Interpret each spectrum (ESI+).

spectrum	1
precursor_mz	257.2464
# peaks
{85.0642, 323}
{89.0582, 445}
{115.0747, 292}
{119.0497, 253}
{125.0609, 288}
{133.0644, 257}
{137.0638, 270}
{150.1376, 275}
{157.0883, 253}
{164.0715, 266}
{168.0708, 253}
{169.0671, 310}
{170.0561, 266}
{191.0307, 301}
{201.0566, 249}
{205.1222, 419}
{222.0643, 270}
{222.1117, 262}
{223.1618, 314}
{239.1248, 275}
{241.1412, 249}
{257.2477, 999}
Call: Tentative composition C16H33O2+. This scan alone may not settle the call. Much of the strong signal is not assigned to this ion. Retention 154 s.

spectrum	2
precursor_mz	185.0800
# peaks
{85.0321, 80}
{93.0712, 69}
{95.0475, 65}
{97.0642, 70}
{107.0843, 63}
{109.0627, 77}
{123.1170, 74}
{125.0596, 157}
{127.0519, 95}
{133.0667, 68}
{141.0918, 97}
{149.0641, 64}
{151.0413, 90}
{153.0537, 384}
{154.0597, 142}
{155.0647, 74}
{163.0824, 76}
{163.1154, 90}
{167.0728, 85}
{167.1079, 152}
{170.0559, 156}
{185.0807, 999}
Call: Tentative composition C9H13O4+. Retention 155 s.

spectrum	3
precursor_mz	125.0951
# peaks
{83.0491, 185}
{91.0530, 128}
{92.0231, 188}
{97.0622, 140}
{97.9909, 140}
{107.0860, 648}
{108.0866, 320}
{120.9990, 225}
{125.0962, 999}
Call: Mass differences fit C3H6 to 83.0491. Low-mass fragments fit 107.0860 C8H11+. Retention 155 s.

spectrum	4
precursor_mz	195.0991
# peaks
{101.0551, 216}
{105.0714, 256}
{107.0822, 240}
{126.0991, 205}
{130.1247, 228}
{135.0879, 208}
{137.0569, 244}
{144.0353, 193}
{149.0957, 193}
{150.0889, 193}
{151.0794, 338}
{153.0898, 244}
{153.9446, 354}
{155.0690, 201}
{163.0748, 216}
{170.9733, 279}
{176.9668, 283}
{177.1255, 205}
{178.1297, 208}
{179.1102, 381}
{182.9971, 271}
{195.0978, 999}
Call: Unknown. Retention 155 s.

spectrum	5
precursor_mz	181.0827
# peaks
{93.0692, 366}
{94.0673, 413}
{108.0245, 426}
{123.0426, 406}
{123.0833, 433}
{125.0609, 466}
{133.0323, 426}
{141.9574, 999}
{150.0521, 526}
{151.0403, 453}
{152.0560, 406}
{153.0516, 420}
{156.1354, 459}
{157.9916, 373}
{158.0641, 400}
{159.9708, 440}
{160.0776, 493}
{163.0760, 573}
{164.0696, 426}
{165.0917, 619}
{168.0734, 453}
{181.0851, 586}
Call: Tentative composition C8H14NaO3+. This scan alone may not settle the call. Much of the strong signal is not assigned to this ion. Retention 155 s.

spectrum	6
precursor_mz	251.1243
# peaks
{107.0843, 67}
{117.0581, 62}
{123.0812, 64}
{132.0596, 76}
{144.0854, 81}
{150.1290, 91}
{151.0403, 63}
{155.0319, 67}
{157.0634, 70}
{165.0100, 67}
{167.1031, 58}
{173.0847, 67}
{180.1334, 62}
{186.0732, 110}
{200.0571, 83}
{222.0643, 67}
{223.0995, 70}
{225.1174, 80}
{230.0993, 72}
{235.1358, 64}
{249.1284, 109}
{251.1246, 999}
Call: Tentative composition C12H20NaO4+. This scan alone may not settle the call. Retention 157 s.

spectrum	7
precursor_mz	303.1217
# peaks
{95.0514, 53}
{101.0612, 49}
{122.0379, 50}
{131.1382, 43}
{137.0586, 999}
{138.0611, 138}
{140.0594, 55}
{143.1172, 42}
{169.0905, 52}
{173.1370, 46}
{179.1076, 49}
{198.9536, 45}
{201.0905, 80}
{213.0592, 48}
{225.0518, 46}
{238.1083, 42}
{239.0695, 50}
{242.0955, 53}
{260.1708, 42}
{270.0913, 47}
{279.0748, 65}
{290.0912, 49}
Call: Ion formula C17H19O5+; adduct and structure open. This scan alone may not settle the call. Retention 158 s.

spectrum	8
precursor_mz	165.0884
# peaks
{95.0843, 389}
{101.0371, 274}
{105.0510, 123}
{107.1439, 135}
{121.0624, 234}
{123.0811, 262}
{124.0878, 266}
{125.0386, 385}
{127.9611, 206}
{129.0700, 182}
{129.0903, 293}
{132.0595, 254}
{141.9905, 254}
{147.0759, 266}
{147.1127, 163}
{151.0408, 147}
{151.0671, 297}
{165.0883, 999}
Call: Tentative composition C8H14NaO2+. This scan alone may not settle the call. Retention 165 s.

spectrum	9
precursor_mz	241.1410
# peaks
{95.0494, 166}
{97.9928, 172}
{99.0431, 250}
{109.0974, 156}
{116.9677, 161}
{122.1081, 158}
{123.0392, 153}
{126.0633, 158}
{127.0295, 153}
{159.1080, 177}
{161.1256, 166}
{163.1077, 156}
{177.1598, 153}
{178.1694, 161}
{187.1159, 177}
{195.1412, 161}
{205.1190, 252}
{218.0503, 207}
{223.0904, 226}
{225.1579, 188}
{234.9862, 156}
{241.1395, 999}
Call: A weak lead: MG 8:0, C11H22O4, [M+Na]+. Retention 165 s.

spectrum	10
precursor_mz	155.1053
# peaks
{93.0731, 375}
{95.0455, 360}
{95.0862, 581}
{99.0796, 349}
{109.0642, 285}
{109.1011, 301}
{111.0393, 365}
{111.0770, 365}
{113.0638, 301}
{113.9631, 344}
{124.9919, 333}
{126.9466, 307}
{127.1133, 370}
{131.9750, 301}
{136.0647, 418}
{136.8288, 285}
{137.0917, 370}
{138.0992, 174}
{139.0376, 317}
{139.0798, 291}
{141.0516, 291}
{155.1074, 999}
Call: Mass differences fit C2H6O to 109.0642. Low-mass fragments fit 109.1011 C8H13+. Retention 165 s.

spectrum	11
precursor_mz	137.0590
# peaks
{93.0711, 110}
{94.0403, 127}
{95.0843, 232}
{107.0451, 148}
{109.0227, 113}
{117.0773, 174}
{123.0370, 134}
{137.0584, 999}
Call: Tentative composition C8H9O2+. This scan alone may not settle the call. Retention 167 s.

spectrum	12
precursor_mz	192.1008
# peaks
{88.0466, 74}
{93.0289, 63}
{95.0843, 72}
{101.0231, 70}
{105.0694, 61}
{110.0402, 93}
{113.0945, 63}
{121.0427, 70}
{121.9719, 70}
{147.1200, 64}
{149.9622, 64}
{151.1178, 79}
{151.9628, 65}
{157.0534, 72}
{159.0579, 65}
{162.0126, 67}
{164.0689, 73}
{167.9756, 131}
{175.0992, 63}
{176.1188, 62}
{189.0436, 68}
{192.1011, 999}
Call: Tentative composition C11H14NO2+. This scan alone may not settle the call. Retention 168 s.

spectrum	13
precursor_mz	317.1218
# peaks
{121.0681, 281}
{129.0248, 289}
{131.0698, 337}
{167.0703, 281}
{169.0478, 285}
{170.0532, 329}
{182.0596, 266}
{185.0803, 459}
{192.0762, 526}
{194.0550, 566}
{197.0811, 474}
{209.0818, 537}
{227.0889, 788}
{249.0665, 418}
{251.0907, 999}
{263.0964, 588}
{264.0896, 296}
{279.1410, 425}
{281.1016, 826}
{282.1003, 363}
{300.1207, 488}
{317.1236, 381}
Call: Ion formula C14H21O8+; adduct and structure open. This scan alone may not settle the call. Much of the strong signal is not assigned to this ion. Retention 169 s.

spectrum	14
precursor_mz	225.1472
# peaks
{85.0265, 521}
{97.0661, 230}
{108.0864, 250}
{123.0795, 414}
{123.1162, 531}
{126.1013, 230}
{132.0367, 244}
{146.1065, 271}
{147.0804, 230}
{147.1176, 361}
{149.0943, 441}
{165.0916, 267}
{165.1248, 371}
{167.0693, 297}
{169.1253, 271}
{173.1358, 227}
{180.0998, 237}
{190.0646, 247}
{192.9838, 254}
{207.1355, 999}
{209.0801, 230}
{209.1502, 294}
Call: Ion formula C13H21O3+; adduct and structure open. This scan alone may not settle the call. Much of the strong signal is not assigned to this ion. Retention 169 s.

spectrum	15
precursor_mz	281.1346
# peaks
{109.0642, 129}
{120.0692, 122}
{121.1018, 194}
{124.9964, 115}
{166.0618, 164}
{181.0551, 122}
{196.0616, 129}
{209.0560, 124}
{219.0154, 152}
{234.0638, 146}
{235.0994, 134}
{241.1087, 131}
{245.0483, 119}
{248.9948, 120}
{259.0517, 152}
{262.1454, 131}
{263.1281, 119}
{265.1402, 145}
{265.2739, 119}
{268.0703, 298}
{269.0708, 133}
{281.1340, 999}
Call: Tentative composition C13H22NaO5+. This ion alone may not settle the call. Much of the strong signal is not assigned to this ion. Retention 171 s.

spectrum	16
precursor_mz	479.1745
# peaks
{97.0284, 175} C5H5O2+
{133.0517, 153}
{153.0531, 252}
{167.0695, 239} C9H11O3+
{178.0598, 349}
{185.0802, 999} C9H13O4+
{194.0554, 374}
{197.0808, 179} C10H13O4+
{209.0800, 499} C11H13O4+
{221.0808, 280} C12H13O4+
{222.0796, 195}
{227.0900, 606} C11H15O5+
{228.0948, 154}
{235.0920, 158}
{251.0921, 291} C13H15O5+
{251.1261, 292}
{263.0923, 267} C14H15O5+
{264.0983, 129}
{281.0994, 487}
{299.1116, 339} C14H19O7+
{317.1231, 182} C14H21O8+
{347.1307, 126}
Call: Likely Kelampayoside A, COc1cc(OC2OC(COC3OCC(O)(CO)C3O)C(O)C(O)C2O)cc(OC)c1OC or a close isomer (C20H30O13, [M+H]+). Likely class: Organooxygen compounds. Retention 172 s.
Candidates for C20H30O13 [M+H]+, with the chance of each: Kelampayoside A, COc1cc(OC2OC(COC3OCC(O)(CO)C3O)C(O)C(O)C2O)cc(OC)c1OC 0.23; COc1cc(OC2OC(COC3OCC(O)C(O)C3O)C(O)C(O)C2O)cc(OC)c1OC 0.03; something else 0.74

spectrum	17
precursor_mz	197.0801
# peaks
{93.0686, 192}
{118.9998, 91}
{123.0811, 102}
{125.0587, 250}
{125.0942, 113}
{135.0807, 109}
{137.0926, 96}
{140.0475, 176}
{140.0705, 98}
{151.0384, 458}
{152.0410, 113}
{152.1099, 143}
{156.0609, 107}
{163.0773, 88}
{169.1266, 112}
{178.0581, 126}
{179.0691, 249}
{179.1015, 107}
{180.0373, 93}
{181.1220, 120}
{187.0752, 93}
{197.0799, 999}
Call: Tentative composition C10H13O4+. Retention 172 s.

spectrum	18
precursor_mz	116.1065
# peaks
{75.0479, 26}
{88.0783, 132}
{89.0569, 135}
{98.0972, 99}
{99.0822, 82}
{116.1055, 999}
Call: Tentative composition C6H14NO+. Retention 172 s.

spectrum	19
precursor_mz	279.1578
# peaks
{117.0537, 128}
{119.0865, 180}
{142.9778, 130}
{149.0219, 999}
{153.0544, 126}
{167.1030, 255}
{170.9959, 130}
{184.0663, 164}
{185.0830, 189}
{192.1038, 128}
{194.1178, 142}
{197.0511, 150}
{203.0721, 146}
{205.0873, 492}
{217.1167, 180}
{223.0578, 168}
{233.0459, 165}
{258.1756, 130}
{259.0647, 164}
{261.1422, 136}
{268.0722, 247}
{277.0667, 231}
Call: Ion formula C16H23O4+; adduct and structure open. This scan alone may not settle the call. Much of the strong signal is not assigned to this ion. Retention 172 s.

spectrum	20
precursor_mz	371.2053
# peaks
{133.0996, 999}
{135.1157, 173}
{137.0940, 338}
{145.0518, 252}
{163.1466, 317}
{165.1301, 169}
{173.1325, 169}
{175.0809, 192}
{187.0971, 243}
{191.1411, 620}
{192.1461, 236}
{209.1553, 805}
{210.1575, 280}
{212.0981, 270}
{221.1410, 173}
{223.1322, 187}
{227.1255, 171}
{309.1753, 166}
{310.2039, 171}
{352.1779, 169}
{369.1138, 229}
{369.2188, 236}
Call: Ion formula C19H31O7+; adduct and structure open. This scan alone may not settle the call. Much of the strong signal is not assigned to this ion. Retention 173 s.

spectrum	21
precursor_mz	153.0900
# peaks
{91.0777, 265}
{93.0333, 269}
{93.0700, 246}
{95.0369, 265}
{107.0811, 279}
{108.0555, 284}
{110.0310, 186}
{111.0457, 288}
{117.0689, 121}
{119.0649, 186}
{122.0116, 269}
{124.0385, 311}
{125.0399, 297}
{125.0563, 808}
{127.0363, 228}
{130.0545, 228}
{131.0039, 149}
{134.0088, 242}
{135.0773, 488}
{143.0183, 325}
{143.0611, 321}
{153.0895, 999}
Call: Mass differences fit 2 H2O to 117.0689. Low-mass fragments fit 93.0700 C7H9+. Retention 173 s.

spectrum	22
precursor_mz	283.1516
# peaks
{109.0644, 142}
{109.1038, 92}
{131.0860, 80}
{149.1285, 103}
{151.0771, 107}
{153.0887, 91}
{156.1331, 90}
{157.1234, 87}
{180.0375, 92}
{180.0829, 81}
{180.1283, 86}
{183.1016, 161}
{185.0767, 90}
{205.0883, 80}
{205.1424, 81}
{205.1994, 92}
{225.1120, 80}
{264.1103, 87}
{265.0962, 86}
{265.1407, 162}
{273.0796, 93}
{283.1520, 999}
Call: Tentative composition C13H24NaO5+. This scan alone may not settle the call. Retention 175 s.

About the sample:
Listed for the study as a whole: Homo sapiens, environmental samples
Acquired on: maXis
Preparation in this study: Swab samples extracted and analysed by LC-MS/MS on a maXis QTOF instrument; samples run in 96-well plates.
Sample: material: house floor surface
Title: Amazon skin and environmental samples
